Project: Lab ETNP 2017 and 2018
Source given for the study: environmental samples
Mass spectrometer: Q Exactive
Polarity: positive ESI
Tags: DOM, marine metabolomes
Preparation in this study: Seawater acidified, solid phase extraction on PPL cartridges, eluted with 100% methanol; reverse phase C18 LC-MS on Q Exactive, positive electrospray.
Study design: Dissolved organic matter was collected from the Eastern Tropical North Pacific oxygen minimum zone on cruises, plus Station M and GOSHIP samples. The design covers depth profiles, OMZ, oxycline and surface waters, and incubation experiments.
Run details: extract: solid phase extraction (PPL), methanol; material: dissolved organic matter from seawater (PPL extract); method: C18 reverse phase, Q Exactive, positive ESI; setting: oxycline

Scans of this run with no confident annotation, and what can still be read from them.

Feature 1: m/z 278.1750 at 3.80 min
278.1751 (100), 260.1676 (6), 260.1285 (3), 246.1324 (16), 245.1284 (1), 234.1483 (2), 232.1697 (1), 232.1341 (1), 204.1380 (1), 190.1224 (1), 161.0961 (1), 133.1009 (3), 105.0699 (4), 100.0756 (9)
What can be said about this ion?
Tentative composition C16H24NO3+.

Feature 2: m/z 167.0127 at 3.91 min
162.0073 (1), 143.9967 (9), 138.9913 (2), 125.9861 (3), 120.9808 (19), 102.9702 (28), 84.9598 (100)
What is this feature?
Reads as inorganic or metal-containing ion. Estimated probability 0.80.

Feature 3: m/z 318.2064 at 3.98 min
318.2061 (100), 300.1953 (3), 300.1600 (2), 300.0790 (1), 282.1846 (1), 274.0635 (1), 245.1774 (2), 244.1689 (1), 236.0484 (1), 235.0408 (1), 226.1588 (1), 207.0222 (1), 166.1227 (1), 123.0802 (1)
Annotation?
Tentative composition C19H28NO3+.

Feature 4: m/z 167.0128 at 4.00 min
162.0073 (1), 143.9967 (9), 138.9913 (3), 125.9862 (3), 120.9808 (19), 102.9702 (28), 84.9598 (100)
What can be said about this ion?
Reads as inorganic or metal-containing ion. Estimated probability 0.80.

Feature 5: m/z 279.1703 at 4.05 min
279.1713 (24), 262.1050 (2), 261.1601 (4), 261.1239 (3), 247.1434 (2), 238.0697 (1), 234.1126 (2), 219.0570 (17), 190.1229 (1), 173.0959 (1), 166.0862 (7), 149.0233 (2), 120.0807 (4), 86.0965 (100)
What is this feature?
[M+H]+ of C15H22N2O3; a weak lead is H-Leu-Phe-OH, CC(C)CC(N)C(=O)NC(Cc1ccccc1)C(=O)O or something close to it. Class: Carboxylic acids and derivatives. Estimated probability 0.57.
Chance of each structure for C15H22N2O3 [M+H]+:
H-Leu-Phe-OH, CC(C)CC(N)C(=O)NC(Cc1ccccc1)C(=O)O (0.26)
H-Ile-Phe, CCC(C)C(N)C(=O)NC(Cc1ccccc1)C(=O)O (0.07)
something else (0.67)
Peaks:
86.0965 C5H12N+
120.0807 C8H10N+
166.0862 C9H12NO2+
261.1601 C15H21N2O2+
279.1713 C15H23N2O3+ (precursor)

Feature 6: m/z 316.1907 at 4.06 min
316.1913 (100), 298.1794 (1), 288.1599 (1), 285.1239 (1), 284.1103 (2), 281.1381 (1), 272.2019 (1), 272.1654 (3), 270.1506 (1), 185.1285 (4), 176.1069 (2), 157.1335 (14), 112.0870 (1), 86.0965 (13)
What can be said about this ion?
Tentative composition C19H26NO3+. Another ion of the same compound would help confirm this.

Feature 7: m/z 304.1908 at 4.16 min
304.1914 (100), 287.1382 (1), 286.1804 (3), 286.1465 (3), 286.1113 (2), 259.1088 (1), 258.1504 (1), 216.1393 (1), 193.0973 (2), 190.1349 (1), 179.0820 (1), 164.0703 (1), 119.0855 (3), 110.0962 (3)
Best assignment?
Tentative composition C18H26NO3+. Estimated probability 0.80.
Peaks:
110.0962 C7H12N+
119.0855 C9H11+
164.0703 C9H10NO2+
190.1349 C13H18O+•
286.1804 C18H24NO2+
304.1914 C18H26NO3+ (precursor)

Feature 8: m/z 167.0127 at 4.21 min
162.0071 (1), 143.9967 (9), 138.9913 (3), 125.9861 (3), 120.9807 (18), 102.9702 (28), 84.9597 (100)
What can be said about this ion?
Reads as inorganic or metal-containing ion. Estimated probability 0.80.

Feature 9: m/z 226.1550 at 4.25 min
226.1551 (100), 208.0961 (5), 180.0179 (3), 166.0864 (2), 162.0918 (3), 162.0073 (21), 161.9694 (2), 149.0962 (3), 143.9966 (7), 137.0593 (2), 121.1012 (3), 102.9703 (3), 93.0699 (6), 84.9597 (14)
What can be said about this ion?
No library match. No formula scored well. Fragments with one fitting formula: 166.0864 C9H12NO2+, 149.0962 C10H13O+, 121.1012 C9H13+, 93.0699 C7H9+.

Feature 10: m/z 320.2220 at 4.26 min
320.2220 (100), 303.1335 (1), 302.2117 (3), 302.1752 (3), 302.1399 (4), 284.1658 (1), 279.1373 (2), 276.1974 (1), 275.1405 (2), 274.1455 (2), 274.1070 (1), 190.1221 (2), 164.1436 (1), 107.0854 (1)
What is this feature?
Tentative composition C19H30NO3+. Estimated probability 0.87.
Chance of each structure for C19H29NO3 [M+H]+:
CC12CCC3C(CCC4CC(O)CCC43C)C1CC(=NO)C2=O (0.13)
CC12CCC(O)CC1=CC(=NO)C1C2CCC2(C)C(O)CCC12 (0.08)
CC12CCC(O)CC1=CCC1C2CCC2(C)C(=NO)C(O)CC12 (0.04)
something else (0.75)
Peaks:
107.0854 C8H11+
164.1436 C11H18N+
190.1221 C12H16NO+
302.2117 C19H28NO2+
320.2220 C19H30NO3+ (precursor)

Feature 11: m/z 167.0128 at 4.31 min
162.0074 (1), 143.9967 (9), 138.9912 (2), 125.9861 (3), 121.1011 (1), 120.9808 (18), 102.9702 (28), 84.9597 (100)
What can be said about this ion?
Reads as inorganic or metal-containing ion. Estimated probability 0.80.

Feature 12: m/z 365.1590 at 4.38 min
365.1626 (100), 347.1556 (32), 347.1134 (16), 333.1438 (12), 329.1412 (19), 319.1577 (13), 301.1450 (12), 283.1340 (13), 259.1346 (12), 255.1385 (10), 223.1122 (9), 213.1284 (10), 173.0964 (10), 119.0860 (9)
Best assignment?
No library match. No formula scored well. Fragments with one fitting formula: 119.0860 C9H11+.

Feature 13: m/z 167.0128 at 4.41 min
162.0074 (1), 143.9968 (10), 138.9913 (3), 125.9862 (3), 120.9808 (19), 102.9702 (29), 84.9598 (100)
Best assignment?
Reads as inorganic or metal-containing ion. Estimated probability 0.80.

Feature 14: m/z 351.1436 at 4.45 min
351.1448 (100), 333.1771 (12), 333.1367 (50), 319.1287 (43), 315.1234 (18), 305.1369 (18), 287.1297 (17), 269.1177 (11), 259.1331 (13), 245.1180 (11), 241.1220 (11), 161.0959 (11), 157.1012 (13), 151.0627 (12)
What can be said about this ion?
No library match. No formula scored well. Losses from the precursor: 2 H2O to 315.1234. Fragments with one fitting formula: 157.1012 C12H13+.

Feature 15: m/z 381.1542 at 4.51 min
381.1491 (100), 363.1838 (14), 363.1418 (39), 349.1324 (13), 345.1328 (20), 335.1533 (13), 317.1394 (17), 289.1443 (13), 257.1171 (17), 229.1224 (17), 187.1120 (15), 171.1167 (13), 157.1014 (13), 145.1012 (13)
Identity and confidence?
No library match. No formula scored well. Losses from the precursor: 2 H2O to 345.1328, CH2O2 + H2O to 317.1394. Fragments with one fitting formula: 171.1167 C13H15+, 157.1014 C12H13+, 145.1012 C11H13+.

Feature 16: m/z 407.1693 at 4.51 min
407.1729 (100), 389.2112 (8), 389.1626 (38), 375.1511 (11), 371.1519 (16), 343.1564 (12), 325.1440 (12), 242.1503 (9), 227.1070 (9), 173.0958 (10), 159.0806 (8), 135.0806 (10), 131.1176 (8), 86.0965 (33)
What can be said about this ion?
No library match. No formula scored well. Losses from the precursor: C6H12O6 to 227.1070. Fragments with one fitting formula: 135.0806 C9H11O+, 131.1176 C6H15N2O+, 86.0965 C5H12N+. Possible markers: 86.0965 (leucine or isoleucine immonium).

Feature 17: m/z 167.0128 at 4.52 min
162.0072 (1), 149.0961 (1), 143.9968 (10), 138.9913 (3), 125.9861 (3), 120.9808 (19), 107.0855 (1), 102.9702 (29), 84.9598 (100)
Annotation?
Reads as inorganic or metal-containing ion. Estimated probability 0.80.

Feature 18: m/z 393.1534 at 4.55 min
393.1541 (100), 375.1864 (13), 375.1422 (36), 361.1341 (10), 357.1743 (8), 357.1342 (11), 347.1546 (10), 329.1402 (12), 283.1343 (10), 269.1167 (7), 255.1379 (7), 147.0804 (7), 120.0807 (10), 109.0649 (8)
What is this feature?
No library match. No formula scored well. Losses from the precursor: H2O to 375.1422. Fragments with one fitting formula: 120.0807 C8H10N+, 109.0649 C7H9O+. Possible markers: 120.0807 (phenylalanine immonium).

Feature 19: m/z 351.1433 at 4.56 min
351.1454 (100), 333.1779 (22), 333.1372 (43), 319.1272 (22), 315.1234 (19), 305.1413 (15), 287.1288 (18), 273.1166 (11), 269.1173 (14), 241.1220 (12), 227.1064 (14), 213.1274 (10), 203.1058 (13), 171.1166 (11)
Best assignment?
Tentative composition C18H23O7+. Estimated probability 0.81.
Peaks:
171.1166 C13H15+
203.1058 C13H15O2+
213.1274 C15H17O+
227.1064 C15H15O2+
241.1220 C16H17O2+
269.1173 C17H17O3+
287.1288 C17H19O4+
315.1234 C18H19O5+
351.1454 C18H23O7+ (precursor)

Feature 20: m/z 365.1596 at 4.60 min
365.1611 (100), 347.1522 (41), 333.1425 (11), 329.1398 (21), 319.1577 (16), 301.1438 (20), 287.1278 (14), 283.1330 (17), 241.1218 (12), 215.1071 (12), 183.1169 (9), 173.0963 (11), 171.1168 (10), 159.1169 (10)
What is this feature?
C19H25O7+; most likely C19H24O7 as [M+H]+. No structure assigned. Estimated probability 0.90.
Peaks:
159.1169 C12H15+
171.1168 C13H15+
173.0963 C12H13O+
183.1169 C14H15+
215.1071 C14H15O2+
241.1218 C16H17O2+
283.1330 C18H19O3+
287.1278 C17H19O4+
301.1438 C18H21O4+
365.1611 C19H25O7+ (precursor)

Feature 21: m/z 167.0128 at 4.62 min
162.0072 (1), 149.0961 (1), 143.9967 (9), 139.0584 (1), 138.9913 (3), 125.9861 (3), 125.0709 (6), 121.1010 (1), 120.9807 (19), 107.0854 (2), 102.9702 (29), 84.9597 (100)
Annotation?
Reads as inorganic or metal-containing ion. Estimated probability 0.80.

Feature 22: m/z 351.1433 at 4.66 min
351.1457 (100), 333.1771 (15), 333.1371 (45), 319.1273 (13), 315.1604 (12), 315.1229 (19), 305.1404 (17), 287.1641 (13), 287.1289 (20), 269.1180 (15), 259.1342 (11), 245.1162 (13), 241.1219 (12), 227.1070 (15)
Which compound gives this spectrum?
The ion is C18H23O7+. Estimated probability 0.97.
Chance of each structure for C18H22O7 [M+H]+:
CCc1oc(=O)cc2c1CC1OC(=O)C3(C)C(O)C(O)C(O)C2(C)C13 (0.10)
something else (0.90)
Peaks:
227.1070 C15H15O2+
241.1219 C16H17O2+
269.1180 C17H17O3+
315.1229 C18H19O5+
351.1457 C18H23O7+ (precursor)

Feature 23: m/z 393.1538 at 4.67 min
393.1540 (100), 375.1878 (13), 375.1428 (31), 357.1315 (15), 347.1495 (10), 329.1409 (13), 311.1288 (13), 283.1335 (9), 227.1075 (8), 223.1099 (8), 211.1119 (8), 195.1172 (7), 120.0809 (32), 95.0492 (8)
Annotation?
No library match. No formula scored well. Losses from the precursor: H2O to 375.1428, CH2O2 to 347.1495. Fragments with one fitting formula: 120.0809 C8H10N+, 95.0492 C6H7O+. Possible markers: 120.0809 (phenylalanine immonium).

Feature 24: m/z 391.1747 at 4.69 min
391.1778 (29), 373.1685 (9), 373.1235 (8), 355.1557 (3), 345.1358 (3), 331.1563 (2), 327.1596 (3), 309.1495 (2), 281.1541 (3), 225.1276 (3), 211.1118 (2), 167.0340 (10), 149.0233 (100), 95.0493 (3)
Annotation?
C21H27O7+; most likely C21H26O7 as [M+H]+. No structure assigned. Estimated probability 0.74.
Chance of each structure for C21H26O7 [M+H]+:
Salvinorin B, COC(=O)C1CC(O)C(=O)C2C1(C)CCC1C(=O)OC(c3ccoc3)CC12C (0.12)
C=C1CC23CC1(O)CCC2C12C=COC(O1)C(C)(C(=O)OC)C2C3C(=O)OC (0.10)
CCOC(=O)C1CC(O)CC2C1C1CC3(OC(c4ccoc4)CC23C)C(=O)O1 (0.06)
something else (0.72)
Peaks:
149.0233 C8H5O3+
167.0340 C8H7O4+
391.1778 C21H27O7+ (precursor)

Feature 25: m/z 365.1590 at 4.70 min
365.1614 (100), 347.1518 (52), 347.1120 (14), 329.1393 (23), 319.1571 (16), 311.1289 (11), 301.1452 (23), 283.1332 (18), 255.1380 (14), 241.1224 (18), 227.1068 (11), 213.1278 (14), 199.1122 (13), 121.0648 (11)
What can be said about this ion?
C19H25O7+; most likely C19H24O7 as [M+H]+. No structure assigned. Estimated probability 0.86.
Peaks:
121.0648 C8H9O+
199.1122 C14H15O+
213.1278 C15H17O+
227.1068 C15H15O2+
241.1224 C16H17O2+
255.1380 C17H19O2+
283.1332 C18H19O3+
311.1289 C19H19O4+
329.1393 C19H21O5+
365.1614 C19H25O7+ (precursor)

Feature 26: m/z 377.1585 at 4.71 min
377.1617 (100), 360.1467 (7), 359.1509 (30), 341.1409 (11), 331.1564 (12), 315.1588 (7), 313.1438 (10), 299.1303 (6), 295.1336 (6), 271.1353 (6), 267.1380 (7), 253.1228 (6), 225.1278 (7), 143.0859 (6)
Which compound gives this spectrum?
C20H25O7+; most likely C20H24O7 as [M+H]+. No structure assigned. Class: Prenol lipids. Estimated probability 0.77.
Chance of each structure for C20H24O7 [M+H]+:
Ailanthone, C=C1C(O)C2(O)OCC34C(CC5C(C)=CC(=O)C(O)C5(C)C23)OC(=O)CC14 (0.16)
Shinjudilactone, CC1=CC(=O)C(O)C2(C)C1CC1OC(=O)CC3C(C)C4(O)C(=O)OCC13C42 (0.16)
C=C1CC23CC1(O)CCC2C12OC(=O)C(C)(C(=O)CC1O)C2C3C(=O)OC (0.03)
something else (0.65)
Peaks:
143.0859 C11H11+
225.1278 C16H17O+
253.1228 C17H17O2+
267.1380 C18H19O2+
295.1336 C19H19O3+
313.1438 C19H21O4+
315.1588 C19H23O4+
377.1617 C20H25O7+ (precursor)

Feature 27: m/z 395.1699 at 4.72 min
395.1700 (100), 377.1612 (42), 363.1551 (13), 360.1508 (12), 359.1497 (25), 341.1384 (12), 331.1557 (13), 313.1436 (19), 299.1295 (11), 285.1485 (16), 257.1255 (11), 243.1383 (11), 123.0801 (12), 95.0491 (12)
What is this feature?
C20H27O8+; most likely C20H26O8 as [M+H]+. No structure assigned. Estimated probability 0.95.
Chance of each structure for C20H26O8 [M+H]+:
Glaucarubolone, CC1=CC(=O)C(O)C2(C)C1CC1OC(=O)C(O)C3C(C)C(O)C4(O)OCC13C42 (0.15)
CC1=CC(=O)CC2(C)C1CC1OC(=O)C(O)C3(O)C4(C)OCC13C2C(O)C4O (0.11)
Samaderine E, CC1=CC(=O)C(O)C2(C)C1CC1OC(=O)CC3(O)C4(C)OCC13C2C(O)C4O (0.05)
something else (0.69)
Peaks:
95.0491 C6H7O+
123.0801 C8H11O+
243.1383 C16H19O2+
285.1485 C18H21O3+
313.1436 C19H21O4+
341.1384 C20H21O5+
359.1497 C20H23O6+
395.1700 C20H27O8+ (precursor)

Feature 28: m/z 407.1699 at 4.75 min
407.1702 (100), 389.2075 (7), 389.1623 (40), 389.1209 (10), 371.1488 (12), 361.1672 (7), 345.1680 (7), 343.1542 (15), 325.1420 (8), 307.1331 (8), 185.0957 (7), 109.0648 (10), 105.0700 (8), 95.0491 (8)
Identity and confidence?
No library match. No formula scored well. Losses from the precursor: 2 H2O to 371.1488, CH2O2 + H2O to 343.1542. Fragments with one fitting formula: 109.0648 C7H9O+, 105.0700 C8H9+, 95.0491 C6H7O+.

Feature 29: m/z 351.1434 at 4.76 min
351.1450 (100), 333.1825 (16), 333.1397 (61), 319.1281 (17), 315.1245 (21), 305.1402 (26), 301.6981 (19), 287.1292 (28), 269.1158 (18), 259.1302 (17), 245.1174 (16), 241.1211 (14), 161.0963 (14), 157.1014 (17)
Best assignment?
Tentative composition C18H23O7+.
